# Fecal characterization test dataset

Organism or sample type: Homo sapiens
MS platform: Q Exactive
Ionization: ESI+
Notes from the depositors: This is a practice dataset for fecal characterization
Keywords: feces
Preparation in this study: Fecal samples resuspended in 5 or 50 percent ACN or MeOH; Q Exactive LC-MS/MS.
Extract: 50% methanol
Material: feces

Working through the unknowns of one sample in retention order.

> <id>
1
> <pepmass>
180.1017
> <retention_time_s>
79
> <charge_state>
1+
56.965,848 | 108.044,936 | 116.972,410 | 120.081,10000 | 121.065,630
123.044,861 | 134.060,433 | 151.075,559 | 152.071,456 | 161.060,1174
C10H14NO2+; most likely C10H13NO2 as [M+H]+. No structure assigned.
Fragment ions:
  108.044 = C6H6NO+ loss of C4H8O
  120.081 = C8H10N+ loss of C2H4O2
  121.065 = C8H9O+ loss of C2H5NO
  123.044 = C7H7O2+ loss of C3H7N
  134.060 = C8H8NO+ loss of C2H6O
  151.075 = C9H11O2+ loss of CH3N
  152.071 = C8H10NO2+ loss of C2H4

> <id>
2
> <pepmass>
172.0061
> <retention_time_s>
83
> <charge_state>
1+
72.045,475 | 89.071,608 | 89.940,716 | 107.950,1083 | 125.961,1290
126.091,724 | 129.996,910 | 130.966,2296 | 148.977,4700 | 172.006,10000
Precursor loses C2H2O to 129.996. No formula scored well. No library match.

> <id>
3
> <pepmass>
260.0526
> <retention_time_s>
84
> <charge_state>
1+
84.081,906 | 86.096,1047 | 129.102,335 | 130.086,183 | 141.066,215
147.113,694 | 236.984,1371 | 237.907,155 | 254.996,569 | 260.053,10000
Ion formula probably C6H15NO8P+. The call may need more than this one scan.

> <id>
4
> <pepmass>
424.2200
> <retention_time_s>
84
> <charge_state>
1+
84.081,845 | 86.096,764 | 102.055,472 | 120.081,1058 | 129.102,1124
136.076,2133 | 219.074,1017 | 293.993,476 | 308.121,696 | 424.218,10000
By mass alone: 136.076 C8H10NO+, 120.081 C8H10N+, 102.055 C4H8NO2+, 86.096 C5H12N+, 84.081 C5H10N+. Commonly read as 136.076 (tyrosine immonium), 120.081 (phenylalanine immonium), 86.096 (leucine or isoleucine immonium), though other structures fit. No formula scored well. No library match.

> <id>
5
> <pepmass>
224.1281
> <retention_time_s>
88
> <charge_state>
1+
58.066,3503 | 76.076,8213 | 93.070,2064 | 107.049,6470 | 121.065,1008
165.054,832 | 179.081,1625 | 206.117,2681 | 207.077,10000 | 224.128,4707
Ion formula C12H18NO3+; adduct and structure open. Class: Phenols.
Fragment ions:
  58.066 = C3H8N+
  76.076 = C3H10NO+
  93.070 = C7H9+
  107.049 = C7H7O+
  121.065 = C8H9O+
  165.054 = C9H9O3+ loss of C3H9N
  206.117 = C12H16NO2+ loss of H2O
  224.128 = C12H18NO3+ (precursor)

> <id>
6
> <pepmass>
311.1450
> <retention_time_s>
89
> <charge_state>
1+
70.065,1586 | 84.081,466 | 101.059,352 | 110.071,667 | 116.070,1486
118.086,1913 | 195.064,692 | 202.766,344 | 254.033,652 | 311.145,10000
By mass alone: 118.086 C5H12NO2+, 116.070 C5H10NO2+, 110.071 C5H8N3+, 84.081 C5H10N+, 70.065 C4H8N+. Commonly read as 110.071 (histidine immonium), 84.081 (lysine or pipecolate immonium), 70.065 (proline immonium), though other structures fit. Ranked ion formulas (unconfirmed): C11H23N2O8+ (73% of fragment height). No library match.

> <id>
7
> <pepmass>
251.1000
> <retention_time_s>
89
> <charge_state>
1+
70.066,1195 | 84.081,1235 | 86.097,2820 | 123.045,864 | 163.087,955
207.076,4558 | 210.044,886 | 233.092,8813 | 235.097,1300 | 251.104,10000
By mass alone: 123.045 C7H7O2+, 86.097 C5H12N+, 84.081 C5H10N+, 70.066 C4H8N+. Commonly read as 86.097 (leucine or isoleucine immonium), though other structures fit. No formula scored well. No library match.

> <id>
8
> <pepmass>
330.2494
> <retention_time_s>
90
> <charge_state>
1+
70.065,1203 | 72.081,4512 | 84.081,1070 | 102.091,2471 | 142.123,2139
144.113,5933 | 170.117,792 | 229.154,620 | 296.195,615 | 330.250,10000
Ion formula probably C15H32N5O3+. Class: Carboxylic acids and derivatives.
Fragment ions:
  70.065 = C4H8N+
  72.081 = C4H10N+
  84.081 = C5H10N+
  102.091 = C5H12NO+
  142.123 = C8H16NO+
  144.113 = C6H14N3O+
  170.117 = C9H16NO2+
  229.154 = C11H21N2O3+
  330.250 = C15H32N5O3+ (precursor)

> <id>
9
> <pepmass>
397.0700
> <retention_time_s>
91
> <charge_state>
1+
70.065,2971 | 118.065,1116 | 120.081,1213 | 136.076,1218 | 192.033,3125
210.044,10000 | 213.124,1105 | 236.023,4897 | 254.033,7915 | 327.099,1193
By mass alone: 136.076 C8H10NO+, 120.081 C8H10N+, 118.065 C8H8N+, 70.065 C4H8N+. Commonly read as 70.065 (proline immonium), though other structures fit. Ranked ion formulas (unconfirmed): C16H17N2O8S+ (76% of fragment height). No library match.

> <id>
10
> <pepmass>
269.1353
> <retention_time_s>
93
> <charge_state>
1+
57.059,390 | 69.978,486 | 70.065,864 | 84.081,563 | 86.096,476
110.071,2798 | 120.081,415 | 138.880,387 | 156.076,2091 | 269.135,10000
By mass alone: 156.076 C6H10N3O2+, 110.071 C5H8N3+, 86.096 C5H12N+, 84.081 C5H10N+, 70.065 C4H8N+. Commonly read as 110.071 (histidine immonium), 86.096 (leucine or isoleucine immonium), 84.081 (lysine or pipecolate immonium), though other structures fit. Ranked ion formulas (unconfirmed): C10H17N6O3+ (65% of fragment height). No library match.

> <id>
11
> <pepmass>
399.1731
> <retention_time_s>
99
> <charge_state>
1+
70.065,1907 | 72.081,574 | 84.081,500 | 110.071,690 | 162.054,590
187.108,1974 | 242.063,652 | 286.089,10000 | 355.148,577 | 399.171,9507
Ranked ion formulas (unconfirmed): C22H27N2O3S+ (73% of fragment height). Top candidate: [M+H]+ of C22H26N2O3S. If C22H27N2O3S+: assigned ions: 355.148 C20H23N2O2S+, 286.089 C16H16NO2S+, 242.063 C14H12NOS+, 187.108 C8H15N2O3+, 162.054 C9H8NO2+, 84.081 C5H10N+, 72.081 C4H10N+, 70.065 C4H8N+. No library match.

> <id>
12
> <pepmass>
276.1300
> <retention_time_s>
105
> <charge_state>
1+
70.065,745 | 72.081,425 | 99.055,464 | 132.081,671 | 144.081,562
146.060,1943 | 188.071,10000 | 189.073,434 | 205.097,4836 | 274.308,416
By mass alone: 132.081 C9H10N+, 70.065 C4H8N+. No formula scored well. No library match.

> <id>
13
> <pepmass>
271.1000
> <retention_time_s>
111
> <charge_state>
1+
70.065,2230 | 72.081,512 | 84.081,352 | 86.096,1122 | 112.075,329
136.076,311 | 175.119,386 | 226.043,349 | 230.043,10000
By mass alone: 70.065 C4H8N+. Commonly read as 70.065 (proline immonium), though other structures fit. No formula scored well. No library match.

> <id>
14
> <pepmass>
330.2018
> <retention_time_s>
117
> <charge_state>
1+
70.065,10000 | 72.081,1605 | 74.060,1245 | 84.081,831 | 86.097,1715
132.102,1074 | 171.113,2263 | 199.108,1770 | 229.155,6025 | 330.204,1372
C15H28N3O5+; most likely C15H27N3O5 as [M+H]+. No structure assigned. Class: Carboxylic acids and derivatives.
Fragment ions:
  70.065 = C4H8N+
  72.081 = C4H10N+
  74.060 = C3H8NO+
  84.081 = C5H10N+
  86.097 = C5H12N+
  132.102 = C6H14NO2+
  171.113 = C8H15N2O2+
  199.108 = C9H15N2O3+
  229.155 = C11H21N2O3+
  330.204 = C15H28N3O5+ (precursor)
Candidates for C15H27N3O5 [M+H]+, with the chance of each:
  0.27 Thr-Pro-Ile, CCC(C)C(NC(=O)C1CCCN1C(=O)C(N)C(C)O)C(=O)O
  0.15 Thr-Pro-Leu, CC(C)CC(NC(=O)C1CCCN1C(=O)C(N)C(C)O)C(=O)O
  0.58 none of these

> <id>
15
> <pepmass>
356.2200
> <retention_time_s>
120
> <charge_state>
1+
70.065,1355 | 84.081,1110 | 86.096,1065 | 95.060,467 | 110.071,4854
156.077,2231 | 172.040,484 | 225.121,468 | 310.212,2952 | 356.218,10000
By mass alone: 156.077 C6H10N3O2+, 110.071 C5H8N3+, 95.060 C5H7N2+, 86.096 C5H12N+, 84.081 C5H10N+, 70.065 C4H8N+. Commonly read as 110.071 (histidine immonium), 86.096 (leucine or isoleucine immonium), 84.081 (lysine or pipecolate immonium), though other structures fit. No formula scored well. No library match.

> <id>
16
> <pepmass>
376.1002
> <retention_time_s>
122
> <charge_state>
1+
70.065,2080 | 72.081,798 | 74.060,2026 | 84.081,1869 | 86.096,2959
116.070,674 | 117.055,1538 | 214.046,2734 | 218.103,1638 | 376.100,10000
By mass alone: 117.055 C5H9O3+, 116.070 C5H10NO2+, 86.096 C5H12N+, 84.081 C5H10N+, 74.060 C3H8NO+, 72.081 C4H10N+, 70.065 C4H8N+. Commonly read as 86.096 (leucine or isoleucine immonium), 84.081 (lysine or pipecolate immonium), 70.065 (proline immonium), though other structures fit. Ranked ion formulas (unconfirmed): C16H19NNaO8+ (79% of fragment height). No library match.

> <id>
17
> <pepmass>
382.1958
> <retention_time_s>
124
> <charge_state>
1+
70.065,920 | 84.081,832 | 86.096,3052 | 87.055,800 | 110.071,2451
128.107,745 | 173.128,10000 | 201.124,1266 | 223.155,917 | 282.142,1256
C18H28N3O6+; most likely C18H27N3O6 as [M+H]+. No structure assigned. Class: Polypeptides.
Fragment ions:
  70.065 = C4H8N+
  84.081 = C5H10N+
  86.096 = C5H12N+
  87.055 = C3H7N2O+
  110.071 = C5H8N3+
  128.107 = C7H14NO+
  173.128 = C8H17N2O2+
  201.124 = C9H17N2O3+
Candidates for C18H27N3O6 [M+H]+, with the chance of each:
  0.30 Ser-Leu-Tyr, CC(C)CC(NC(=O)C(N)CO)C(=O)NC(Cc1ccc(O)cc1)C(=O)O
  0.12 Ser-Ile-Tyr, CCC(C)C(NC(=O)C(N)CO)C(=O)NC(Cc1ccc(O)cc1)C(=O)O
  0.58 none of these

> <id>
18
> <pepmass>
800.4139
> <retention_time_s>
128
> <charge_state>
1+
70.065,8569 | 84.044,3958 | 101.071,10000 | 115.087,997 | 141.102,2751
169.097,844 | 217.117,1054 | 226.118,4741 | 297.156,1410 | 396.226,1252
Ion formula probably C34H58N9O13+.
Fragment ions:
  70.065 = C4H8N+
  84.044 = C4H6NO+
  101.071 = C4H9N2O+
  115.087 = C5H11N2O+
  141.102 = C7H13N2O+
  169.097 = C8H13N2O2+
  226.118 = C10H16N3O3+
  396.226 = C19H26N9O+

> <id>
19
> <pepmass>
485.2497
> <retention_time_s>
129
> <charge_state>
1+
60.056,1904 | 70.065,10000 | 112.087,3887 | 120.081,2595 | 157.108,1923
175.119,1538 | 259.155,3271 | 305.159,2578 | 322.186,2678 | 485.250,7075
[M+H]+ of C24H32N6O5; probably Arg-Phe-Tyr, NC(N)=NCCCC(N)C(=O)NC(Cc1ccccc1)C(=O)NC(Cc1ccc(O)cc1)C(=O)O or a near isomer. Class: Polypeptides.
Fragment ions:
  70.065 = C4H8N+
  112.087 = C5H10N3+
  120.081 = C8H10N+
  157.108 = C6H13N4O+
  175.119 = C6H15N4O2+
  322.186 = C15H24N5O3+
  485.250 = C24H33N6O5+ (precursor)
Candidates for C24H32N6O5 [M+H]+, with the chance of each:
  0.75 Arg-Phe-Tyr, NC(N)=NCCCC(N)C(=O)NC(Cc1ccccc1)C(=O)NC(Cc1ccc(O)cc1)C(=O)O
  0.25 none of these

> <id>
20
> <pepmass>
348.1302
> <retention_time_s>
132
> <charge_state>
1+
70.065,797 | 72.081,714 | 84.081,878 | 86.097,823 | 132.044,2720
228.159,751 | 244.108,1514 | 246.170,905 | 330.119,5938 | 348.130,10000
Precursor loses H2O to 330.119. By mass alone: 86.097 C5H12N+, 84.081 C5H10N+, 72.081 C4H10N+, 70.065 C4H8N+. No formula scored well. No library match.

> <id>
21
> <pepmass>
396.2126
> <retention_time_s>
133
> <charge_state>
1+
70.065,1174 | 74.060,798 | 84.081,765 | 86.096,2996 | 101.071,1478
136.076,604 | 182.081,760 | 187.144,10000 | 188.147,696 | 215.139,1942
C19H30N3O6+; most likely C19H29N3O6 as [M+H]+. No structure assigned. Class: Polypeptides.
Fragment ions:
  70.065 = C4H8N+
  74.060 = C3H8NO+
  84.081 = C5H10N+
  86.096 = C5H12N+
  101.071 = C4H9N2O+
  136.076 = C8H10NO+
  182.081 = C9H12NO3+
  187.144 = C9H19N2O2+
  215.139 = C10H19N2O3+
Candidates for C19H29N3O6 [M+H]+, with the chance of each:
  0.27 Thr-Leu-Tyr, CC(C)CC(NC(=O)C(N)C(C)O)C(=O)NC(Cc1ccc(O)cc1)C(=O)O
  0.11 Thr-Ile-Tyr, CCC(C)C(NC(=O)C(N)C(C)O)C(=O)NC(Cc1ccc(O)cc1)C(=O)O
  0.62 none of these

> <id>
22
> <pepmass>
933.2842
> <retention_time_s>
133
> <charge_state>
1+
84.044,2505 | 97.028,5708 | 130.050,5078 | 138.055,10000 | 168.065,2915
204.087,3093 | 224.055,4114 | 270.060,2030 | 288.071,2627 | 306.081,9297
By mass alone: 168.065 C8H10NO3+, 138.055 C7H8NO2+, 130.050 C5H8NO3+, 97.028 C5H5O2+, 84.044 C4H6NO+. Commonly read as 84.044 (glutamate or glutamine fragment), though other structures fit. No formula scored well. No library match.

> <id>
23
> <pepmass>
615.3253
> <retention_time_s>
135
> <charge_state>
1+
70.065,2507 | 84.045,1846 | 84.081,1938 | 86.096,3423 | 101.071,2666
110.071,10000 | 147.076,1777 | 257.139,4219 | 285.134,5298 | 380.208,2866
C29H43N8O7+; most likely C29H42N8O7 as [M+H]+. No structure assigned.
Fragment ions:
  70.065 = C4H8N+
  84.045 = C4H6NO+
  84.081 = C5H10N+
  86.096 = C5H12N+
  101.071 = C4H9N2O+
  110.071 = C5H8N3+
  147.076 = C5H11N2O3+
  257.139 = C14H17N4O+

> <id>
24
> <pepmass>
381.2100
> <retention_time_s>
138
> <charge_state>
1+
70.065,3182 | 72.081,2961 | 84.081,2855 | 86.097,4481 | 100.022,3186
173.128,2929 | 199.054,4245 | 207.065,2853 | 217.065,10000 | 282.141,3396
Ion formula C16H30N4NaO5+; adduct and structure open. Another ion of the same compound would help confirm this.
Fragment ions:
  70.065 = C4H8N+
  72.081 = C4H10N+
  84.081 = C5H10N+
  86.097 = C5H12N+
  173.128 = C8H17N2O2+
  207.065 = C11H11O4+
  282.141 = C11H21N3NaO4+ loss of C5H9NO

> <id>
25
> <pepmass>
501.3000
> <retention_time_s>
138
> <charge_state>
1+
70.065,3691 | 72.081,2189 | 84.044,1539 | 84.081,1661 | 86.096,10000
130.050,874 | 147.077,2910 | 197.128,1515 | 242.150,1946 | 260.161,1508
Ion formula probably C22H41N6O7+. Another ion of the same compound would help confirm this.
Fragment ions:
  70.065 = C4H8N+
  72.081 = C4H10N+
  84.044 = C4H6NO+
  84.081 = C5H10N+
  86.096 = C5H12N+
  130.050 = C5H8NO3+
  147.077 = C5H11N2O3+
  197.128 = C10H17N2O2+
  242.150 = C11H20N3O3+
  260.161 = C11H22N3O4+

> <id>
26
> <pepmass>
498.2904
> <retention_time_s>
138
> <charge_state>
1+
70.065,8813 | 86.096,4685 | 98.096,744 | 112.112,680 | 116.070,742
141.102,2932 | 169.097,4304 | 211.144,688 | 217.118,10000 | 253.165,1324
C23H40N5O7+; most likely C23H39N5O7 as [M+H]+. No structure assigned. Class: Polypeptides.
Fragment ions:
  70.065 = C4H8N+
  86.096 = C5H12N+
  98.096 = C6H12N+
  112.112 = C7H14N+
  116.070 = C5H10NO2+
  141.102 = C7H13N2O+
  169.097 = C8H13N2O2+
  211.144 = C11H19N2O2+
  217.118 = C9H17N2O4+

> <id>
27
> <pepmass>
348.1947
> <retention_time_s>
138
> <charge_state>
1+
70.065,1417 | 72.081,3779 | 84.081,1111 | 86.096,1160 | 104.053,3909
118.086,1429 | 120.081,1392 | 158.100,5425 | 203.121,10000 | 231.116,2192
[M+H]+ of C15H29N3O4S; a weak lead is Met-Val-Val, CSCCC(N)C(=O)NC(C(=O)NC(C(=O)O)C(C)C)C(C)C or something close to it. Class: Carboxylic acids and derivatives.
Fragment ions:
  70.065 = C4H8N+
  72.081 = C4H10N+
  84.081 = C5H10N+
  86.096 = C5H12N+
  104.053 = C4H10NS+
  118.086 = C5H12NO2+
  120.081 = C8H10N+
  158.100 = C8H16NS+
  203.121 = C9H19N2OS+
  231.116 = C10H19N2O2S+
Candidates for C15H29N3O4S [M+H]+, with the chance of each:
  0.64 Met-Val-Val, CSCCC(N)C(=O)NC(C(=O)NC(C(=O)O)C(C)C)C(C)C
  0.36 none of these

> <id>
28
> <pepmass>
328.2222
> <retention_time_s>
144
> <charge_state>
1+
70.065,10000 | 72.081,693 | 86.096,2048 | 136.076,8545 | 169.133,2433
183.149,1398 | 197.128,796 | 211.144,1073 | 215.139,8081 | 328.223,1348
[M+H]+ of C16H29N3O4; a weak lead is Ile-Pro-Val, CCC(C)C(N)C(=O)N1CCCC1C(=O)NC(C(=O)O)C(C)C or something close to it.
Fragment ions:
  70.065 = C4H8N+
  72.081 = C4H10N+
  86.096 = C5H12N+
  136.076 = C8H10NO+
  169.133 = C9H17N2O+
  183.149 = C10H19N2O+
  197.128 = C10H17N2O2+
  211.144 = C11H19N2O2+
  215.139 = C10H19N2O3+
  328.223 = C16H30N3O4+ (precursor)

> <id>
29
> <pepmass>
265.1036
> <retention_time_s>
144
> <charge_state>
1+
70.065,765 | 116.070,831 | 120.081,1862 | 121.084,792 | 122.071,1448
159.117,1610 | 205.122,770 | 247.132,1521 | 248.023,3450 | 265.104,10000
By mass alone: 122.071 C6H8N3+, 116.070 C5H10NO2+, 70.065 C4H8N+. Commonly read as 70.065 (proline immonium), though other structures fit. No formula scored well. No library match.

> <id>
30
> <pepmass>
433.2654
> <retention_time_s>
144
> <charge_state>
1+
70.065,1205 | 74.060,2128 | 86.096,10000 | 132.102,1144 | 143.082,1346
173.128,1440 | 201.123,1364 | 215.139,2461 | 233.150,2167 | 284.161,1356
C19H37N4O7+; most likely C19H36N4O7 as [M+H]+. No structure assigned.
Fragment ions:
  70.065 = C4H8N+
  74.060 = C3H8NO+
  86.096 = C5H12N+
  132.102 = C6H14NO2+
  143.082 = C6H11N2O2+
  173.128 = C8H17N2O2+
  201.123 = C9H17N2O3+
  215.139 = C10H19N2O3+
  233.150 = C10H21N2O4+
  284.161 = C13H22N3O4+

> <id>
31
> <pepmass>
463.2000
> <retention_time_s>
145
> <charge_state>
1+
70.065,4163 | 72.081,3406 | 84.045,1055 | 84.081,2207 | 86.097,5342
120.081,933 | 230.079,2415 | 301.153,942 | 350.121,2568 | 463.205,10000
By mass alone: 120.081 C8H10N+, 86.097 C5H12N+, 84.081 C5H10N+, 84.045 C4H6NO+, 72.081 C4H10N+, 70.065 C4H8N+. Commonly read as 120.081 (phenylalanine immonium), 86.097 (leucine or isoleucine immonium), 84.081 (lysine or pipecolate immonium), though other structures fit. No formula scored well. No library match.

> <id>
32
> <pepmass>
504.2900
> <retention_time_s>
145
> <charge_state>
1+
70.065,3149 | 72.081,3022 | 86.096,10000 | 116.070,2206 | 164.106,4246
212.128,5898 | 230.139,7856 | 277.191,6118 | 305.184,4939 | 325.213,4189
Ion formula probably C23H42N3O9+.
Fragment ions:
  70.065 = C4H8N+
  72.081 = C4H10N+
  86.096 = C5H12N+
  116.070 = C5H10NO2+
  164.106 = C10H14NO+
  212.128 = C11H18NO3+
  230.139 = C11H20NO4+
  277.191 = C16H25N2O2+
  325.213 = C17H29N2O4+

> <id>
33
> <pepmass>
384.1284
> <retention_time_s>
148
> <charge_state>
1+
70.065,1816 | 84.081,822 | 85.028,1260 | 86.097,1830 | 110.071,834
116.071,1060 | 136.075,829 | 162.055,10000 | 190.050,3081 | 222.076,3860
C17H22NO9+; most likely C17H21NO9 as [M+H]+. No structure assigned.
Fragment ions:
  70.065 = C4H8N+
  84.081 = C5H10N+
  85.028 = C4H5O2+
  86.097 = C5H12N+
  116.071 = C5H10NO2+
  136.075 = C8H10NO+
  162.055 = C9H8NO2+
  190.050 = C10H8NO3+
  222.076 = C11H12NO4+

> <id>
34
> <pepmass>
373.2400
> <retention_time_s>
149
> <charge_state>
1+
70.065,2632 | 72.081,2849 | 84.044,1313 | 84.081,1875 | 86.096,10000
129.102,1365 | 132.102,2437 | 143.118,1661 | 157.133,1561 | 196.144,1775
By mass alone: 157.133 C8H17N2O+, 143.118 C7H15N2O+, 132.102 C6H14NO2+, 129.102 C6H13N2O+, 86.096 C5H12N+, 84.081 C5H10N+, 84.044 C4H6NO+, 72.081 C4H10N+, 70.065 C4H8N+. Commonly read as 86.096 (leucine or isoleucine immonium), 84.081 (lysine or pipecolate immonium), 70.065 (proline immonium), though other structures fit. No formula scored well. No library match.
